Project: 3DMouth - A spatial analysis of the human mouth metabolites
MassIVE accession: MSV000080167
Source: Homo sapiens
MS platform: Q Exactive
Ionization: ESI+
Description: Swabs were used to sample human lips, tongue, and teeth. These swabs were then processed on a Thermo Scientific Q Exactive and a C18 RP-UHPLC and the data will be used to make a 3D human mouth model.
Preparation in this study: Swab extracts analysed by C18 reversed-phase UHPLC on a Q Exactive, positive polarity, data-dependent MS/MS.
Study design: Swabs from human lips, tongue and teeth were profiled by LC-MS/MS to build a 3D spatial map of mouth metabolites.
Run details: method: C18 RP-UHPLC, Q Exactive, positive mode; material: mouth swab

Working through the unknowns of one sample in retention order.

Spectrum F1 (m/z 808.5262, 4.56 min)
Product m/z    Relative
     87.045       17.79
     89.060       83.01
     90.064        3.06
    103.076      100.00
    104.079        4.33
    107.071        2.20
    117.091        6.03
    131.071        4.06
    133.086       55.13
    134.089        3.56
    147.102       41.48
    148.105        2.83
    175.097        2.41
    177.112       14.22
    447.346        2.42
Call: By mass alone: 89.060 C4H9O2+, 87.045 C4H7O2+. Possible markers: 89.060 (polyethylene glycol unit). No formula scored well. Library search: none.

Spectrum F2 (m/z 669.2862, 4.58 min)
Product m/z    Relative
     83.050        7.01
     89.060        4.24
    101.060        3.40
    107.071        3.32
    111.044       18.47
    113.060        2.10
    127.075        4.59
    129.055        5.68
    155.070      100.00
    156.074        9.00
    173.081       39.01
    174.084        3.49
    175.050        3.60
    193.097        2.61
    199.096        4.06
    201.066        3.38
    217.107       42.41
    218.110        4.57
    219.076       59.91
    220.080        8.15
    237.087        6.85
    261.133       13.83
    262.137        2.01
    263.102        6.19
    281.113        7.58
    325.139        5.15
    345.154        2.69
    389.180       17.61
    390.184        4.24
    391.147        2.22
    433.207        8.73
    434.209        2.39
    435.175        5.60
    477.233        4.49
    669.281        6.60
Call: No formula scored well. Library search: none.

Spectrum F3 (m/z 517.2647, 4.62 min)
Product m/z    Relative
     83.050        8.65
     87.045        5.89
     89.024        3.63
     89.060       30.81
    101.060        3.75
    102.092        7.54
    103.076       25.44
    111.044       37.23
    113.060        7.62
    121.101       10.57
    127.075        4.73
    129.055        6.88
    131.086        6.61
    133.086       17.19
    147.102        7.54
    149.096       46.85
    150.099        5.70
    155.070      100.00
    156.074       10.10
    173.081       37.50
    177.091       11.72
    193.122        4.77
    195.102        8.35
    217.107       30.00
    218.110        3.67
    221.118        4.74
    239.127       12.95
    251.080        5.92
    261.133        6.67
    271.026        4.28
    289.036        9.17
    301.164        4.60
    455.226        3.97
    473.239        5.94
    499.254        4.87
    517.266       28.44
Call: By mass alone: 89.060 C4H9O2+, 87.045 C4H7O2+. Possible markers: 89.060 (polyethylene glycol unit). Ranked ion formulas (unconfirmed): C26H37N4O7+ (score 0.09, explains 96%). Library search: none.

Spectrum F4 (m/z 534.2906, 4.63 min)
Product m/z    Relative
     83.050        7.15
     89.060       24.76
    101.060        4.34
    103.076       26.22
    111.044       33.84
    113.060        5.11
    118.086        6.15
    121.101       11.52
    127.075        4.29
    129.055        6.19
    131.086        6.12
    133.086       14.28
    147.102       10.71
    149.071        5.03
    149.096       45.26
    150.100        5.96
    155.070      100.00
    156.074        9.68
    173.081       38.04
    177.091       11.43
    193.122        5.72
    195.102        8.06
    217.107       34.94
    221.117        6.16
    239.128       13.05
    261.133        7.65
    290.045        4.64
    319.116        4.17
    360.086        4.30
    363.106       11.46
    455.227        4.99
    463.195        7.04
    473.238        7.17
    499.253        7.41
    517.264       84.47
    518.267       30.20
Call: Losses from the precursor: NH3 to 517.264. Ranked ion formulas (unconfirmed): C25H44NO11+ (score 0.60, explains 93%). Under C25H44NO11+: fragment formulas: 517.264 C25H41O11+, 499.253 C25H39O10+, 473.238 C23H37O10+, 455.227 C23H35O9+, 261.133 C12H21O6+, 239.128 C13H19O4+, 221.117 C13H17O3+, 195.102 C11H15O3+, 193.122 C12H17O2+, 177.091 C11H13O2+, 149.096 C10H13O+, 147.102 C7H15O3+, 133.086 C6H13O3+, 131.086 C10H11+, 129.055 C6H9O3+, 127.075 C7H11O2+, 121.101 C9H13+, 113.060 C6H9O2+, 111.044 C6H7O2+, 103.076 C5H11O2+, 101.060 C5H9O2+, 89.060 C4H9O2+, 83.050 C5H7O+. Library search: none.

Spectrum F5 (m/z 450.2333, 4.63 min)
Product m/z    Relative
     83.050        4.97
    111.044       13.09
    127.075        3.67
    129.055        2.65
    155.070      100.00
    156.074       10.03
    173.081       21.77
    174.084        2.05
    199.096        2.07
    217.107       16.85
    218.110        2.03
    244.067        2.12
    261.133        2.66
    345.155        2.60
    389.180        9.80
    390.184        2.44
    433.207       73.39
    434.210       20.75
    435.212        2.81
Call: Likely 1,4,7,14,17,20-hexaoxacyclohexacosane-8,13,21,26-tetrone, O=C1CCCCC(=O)OCCOCCOC(=O)CCCCC(=O)OCCOCCO1 (C20H32O10, [M+NH4]+). Class: Carboxylic acids and derivatives. (p = 0.74).
Fragment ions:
- 83.050: C5H7O+
- 111.044: C6H7O2+
- 389.180: C18H29O9+ loss of C2H7NO
- 433.207: C20H33O10+ loss of NH3
Possible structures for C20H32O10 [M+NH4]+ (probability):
- 1,4,7,14,17,20-hexaoxacyclohexacosane-8,13,21,26-tetrone, O=C1CCCCC(=O)OCCOCCOC(=O)CCCCC(=O)OCCOCCO1 (74%)
- not listed (26%)

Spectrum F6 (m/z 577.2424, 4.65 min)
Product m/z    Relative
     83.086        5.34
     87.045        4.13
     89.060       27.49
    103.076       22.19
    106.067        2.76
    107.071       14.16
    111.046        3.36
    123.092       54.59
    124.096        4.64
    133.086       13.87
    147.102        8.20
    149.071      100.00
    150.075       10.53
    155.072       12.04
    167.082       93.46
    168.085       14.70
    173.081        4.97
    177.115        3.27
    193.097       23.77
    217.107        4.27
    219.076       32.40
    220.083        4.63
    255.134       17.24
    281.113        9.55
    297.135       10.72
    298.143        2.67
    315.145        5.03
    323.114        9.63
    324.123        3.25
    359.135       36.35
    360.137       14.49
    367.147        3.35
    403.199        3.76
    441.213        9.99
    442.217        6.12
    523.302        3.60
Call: By mass alone: 107.071 C4H11O3+, 89.060 C4H9O2+, 83.086 C6H11+. Possible markers: 89.060 (polyethylene glycol unit). No formula scored well. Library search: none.

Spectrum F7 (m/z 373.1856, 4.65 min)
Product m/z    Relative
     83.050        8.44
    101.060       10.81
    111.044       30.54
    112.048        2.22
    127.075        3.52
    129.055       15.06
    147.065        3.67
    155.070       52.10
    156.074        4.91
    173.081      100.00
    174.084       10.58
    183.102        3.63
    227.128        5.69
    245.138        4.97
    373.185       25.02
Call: C18H29O8+; most likely C18H28O8 as [M+H]+. No structure assigned. (p = 0.87).
Fragment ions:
- 83.050: C5H7O+
- 101.060: C5H9O2+
- 111.044: C6H7O2+
- 129.055: C6H9O3+
- 227.128: C12H19O4+ loss of C6H10O4
- 245.138: C12H21O5+ loss of C6H8O3
- 373.185: C18H29O8+ precursor
Possible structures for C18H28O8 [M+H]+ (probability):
- O=C1CCCCC(=O)OCCOC(=O)CCCCC(=O)OCCCCO1 (in silico) (12%)
- O=C1CCCCC(=O)OCCCCOC(=O)CCC(=O)OCCCCO1 (in silico) (3%)
- not listed (85%)

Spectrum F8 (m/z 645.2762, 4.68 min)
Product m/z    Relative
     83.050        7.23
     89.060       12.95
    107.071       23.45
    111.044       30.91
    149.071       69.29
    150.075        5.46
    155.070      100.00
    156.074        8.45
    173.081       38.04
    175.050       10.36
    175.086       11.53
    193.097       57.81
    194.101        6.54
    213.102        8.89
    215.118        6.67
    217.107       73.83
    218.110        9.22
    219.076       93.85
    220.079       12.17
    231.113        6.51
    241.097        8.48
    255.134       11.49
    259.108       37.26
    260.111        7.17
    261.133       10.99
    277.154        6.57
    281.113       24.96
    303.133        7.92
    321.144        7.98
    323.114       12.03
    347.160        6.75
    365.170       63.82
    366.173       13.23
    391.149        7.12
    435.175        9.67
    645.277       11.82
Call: By mass alone: 107.071 C4H11O3+, 89.060 C4H9O2+. No formula scored well. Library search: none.

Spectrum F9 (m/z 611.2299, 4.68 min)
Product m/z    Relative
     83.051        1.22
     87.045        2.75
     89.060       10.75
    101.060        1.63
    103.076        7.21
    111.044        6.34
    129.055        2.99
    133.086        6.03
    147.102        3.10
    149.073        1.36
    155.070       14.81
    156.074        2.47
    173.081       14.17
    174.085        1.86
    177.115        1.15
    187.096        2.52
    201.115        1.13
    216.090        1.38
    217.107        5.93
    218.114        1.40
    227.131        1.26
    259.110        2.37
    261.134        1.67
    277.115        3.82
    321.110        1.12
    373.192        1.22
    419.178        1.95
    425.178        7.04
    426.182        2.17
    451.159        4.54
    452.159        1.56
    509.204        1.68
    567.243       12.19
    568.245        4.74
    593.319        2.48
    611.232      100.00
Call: Losses from the precursor: CO2 to 567.243. By mass alone: 89.060 C4H9O2+, 87.045 C4H7O2+. Possible markers: 89.060 (polyethylene glycol unit). Ranked ion formulas (unconfirmed): C24H39N2O16+ (score 0.11, explains 88%). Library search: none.

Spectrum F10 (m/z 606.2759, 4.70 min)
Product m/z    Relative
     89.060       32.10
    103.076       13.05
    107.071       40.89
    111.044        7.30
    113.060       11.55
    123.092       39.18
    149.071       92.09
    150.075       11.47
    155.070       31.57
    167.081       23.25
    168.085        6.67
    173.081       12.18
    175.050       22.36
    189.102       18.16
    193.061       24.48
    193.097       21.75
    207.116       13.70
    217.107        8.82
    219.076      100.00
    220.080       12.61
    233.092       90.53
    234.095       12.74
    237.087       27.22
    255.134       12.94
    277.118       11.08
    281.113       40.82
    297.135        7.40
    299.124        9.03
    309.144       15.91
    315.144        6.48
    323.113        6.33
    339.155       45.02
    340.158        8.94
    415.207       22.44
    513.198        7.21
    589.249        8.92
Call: Ion formula probably C28H40N5O10+. (p = 0.65).
Fragment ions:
- 89.060: C4H9O2+
- 103.076: C5H11O2+
- 107.071: C4H11O3+
- 111.044: C6H7O2+
- 113.060: C6H9O2+
- 123.092: C7H11N2+
- 149.071: C8H9N2O+
- 167.081: C8H11N2O2+
- 175.050: C9H7N2O2+
- 513.198: C25H29N4O8+ loss of C3H11NO2
- 589.249: C28H37N4O10+ loss of NH3

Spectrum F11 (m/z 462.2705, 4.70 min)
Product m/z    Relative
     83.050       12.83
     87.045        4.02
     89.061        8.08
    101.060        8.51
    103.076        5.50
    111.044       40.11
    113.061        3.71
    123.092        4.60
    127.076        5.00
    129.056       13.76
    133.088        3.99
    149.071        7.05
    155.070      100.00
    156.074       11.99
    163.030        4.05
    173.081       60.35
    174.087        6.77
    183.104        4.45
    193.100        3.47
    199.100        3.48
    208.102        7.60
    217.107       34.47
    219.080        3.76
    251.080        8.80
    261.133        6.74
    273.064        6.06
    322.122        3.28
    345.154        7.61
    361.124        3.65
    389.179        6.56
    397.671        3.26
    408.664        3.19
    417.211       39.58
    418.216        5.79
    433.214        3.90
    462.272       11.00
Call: Ion formula probably C22H40NO9+. This spectrum alone may not be enough to confirm it. (p = 0.56).
Fragment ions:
- 83.050: C5H7O+
- 87.045: C4H7O2+
- 89.061: C4H9O2+
- 101.060: C5H9O2+
- 103.076: C5H11O2+
- 111.044: C6H7O2+
- 127.076: C7H11O2+
- 129.056: C6H9O3+
- 183.104: C10H15O3+
- 261.133: C12H21O6+
- 345.154: C16H25O8+ loss of C6H15NO
- 389.179: C18H29O9+ loss of C4H11N
- 417.211: C20H33O9+ loss of C2H7N
- 462.272: C22H40NO9+ precursor

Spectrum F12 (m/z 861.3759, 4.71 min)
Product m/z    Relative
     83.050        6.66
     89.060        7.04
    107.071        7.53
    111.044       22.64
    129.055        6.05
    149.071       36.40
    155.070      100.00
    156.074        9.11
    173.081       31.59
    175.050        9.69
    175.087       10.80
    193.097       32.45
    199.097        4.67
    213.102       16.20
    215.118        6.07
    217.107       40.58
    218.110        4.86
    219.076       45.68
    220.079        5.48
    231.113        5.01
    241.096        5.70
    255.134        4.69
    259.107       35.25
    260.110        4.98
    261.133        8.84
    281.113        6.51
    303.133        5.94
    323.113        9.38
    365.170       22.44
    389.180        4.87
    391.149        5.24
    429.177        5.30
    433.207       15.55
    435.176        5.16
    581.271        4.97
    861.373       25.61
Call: By mass alone: 107.071 C4H11O3+, 89.060 C4H9O2+. No formula scored well. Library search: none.

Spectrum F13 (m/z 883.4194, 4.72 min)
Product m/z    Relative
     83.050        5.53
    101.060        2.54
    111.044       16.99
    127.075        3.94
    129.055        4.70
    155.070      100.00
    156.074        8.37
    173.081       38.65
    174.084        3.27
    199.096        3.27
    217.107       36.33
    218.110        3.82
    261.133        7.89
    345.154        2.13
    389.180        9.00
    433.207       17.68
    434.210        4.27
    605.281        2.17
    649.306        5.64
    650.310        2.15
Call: Ion formula probably C40H67O21+. (p = 0.54).
Fragment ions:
- 83.050: C5H7O+
- 111.044: C6H7O2+
- 129.055: C6H9O3+
- 261.133: C12H21O6+
- 649.306: C30H49O15+

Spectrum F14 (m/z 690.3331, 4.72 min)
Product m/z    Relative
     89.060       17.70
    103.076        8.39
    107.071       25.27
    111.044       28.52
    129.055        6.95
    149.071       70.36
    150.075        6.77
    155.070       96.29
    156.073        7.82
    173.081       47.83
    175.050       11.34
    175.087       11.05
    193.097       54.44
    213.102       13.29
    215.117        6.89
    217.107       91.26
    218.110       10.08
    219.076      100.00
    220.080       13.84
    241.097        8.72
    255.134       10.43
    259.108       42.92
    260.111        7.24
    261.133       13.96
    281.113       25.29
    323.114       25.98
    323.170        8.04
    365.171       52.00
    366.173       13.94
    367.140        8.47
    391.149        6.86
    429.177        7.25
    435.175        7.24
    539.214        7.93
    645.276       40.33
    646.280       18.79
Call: Losses from the precursor: C2H7N to 645.276. By mass alone: 107.071 C4H11O3+, 89.060 C4H9O2+. Possible markers: 89.060 (polyethylene glycol unit). No formula scored well. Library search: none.

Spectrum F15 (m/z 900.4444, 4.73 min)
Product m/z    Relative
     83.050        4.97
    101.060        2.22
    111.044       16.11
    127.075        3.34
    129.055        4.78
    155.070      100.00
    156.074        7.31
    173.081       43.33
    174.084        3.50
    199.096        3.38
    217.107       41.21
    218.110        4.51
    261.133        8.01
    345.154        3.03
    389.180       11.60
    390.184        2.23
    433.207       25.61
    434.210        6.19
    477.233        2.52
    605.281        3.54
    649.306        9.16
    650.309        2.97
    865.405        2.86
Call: Ion formula probably C40H70NO21+. (p = 0.85).
Fragment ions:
- 83.050: C5H7O+
- 111.044: C6H7O2+
- 129.055: C6H9O3+
- 261.133: C12H21O6+
- 649.306: C30H49O15+

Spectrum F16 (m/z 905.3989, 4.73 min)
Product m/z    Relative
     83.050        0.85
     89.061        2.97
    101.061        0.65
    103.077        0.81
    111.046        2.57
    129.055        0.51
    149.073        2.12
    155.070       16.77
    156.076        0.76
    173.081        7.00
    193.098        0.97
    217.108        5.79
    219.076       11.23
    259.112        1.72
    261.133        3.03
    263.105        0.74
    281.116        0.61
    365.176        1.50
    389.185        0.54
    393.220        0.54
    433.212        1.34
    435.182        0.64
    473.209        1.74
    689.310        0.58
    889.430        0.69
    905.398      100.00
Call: C40H66NaO21+; most likely C40H66O21 as [M+Na]+. No structure assigned. This ion alone may not settle the call. (p = 0.79).
Fragment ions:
- 83.050: C5H7O+
- 89.061: C4H9O2+
- 103.077: C5H11O2+
- 111.046: C6H7O2+
- 263.105: C16H16NaO2+
- 905.398: C40H66NaO21+ precursor
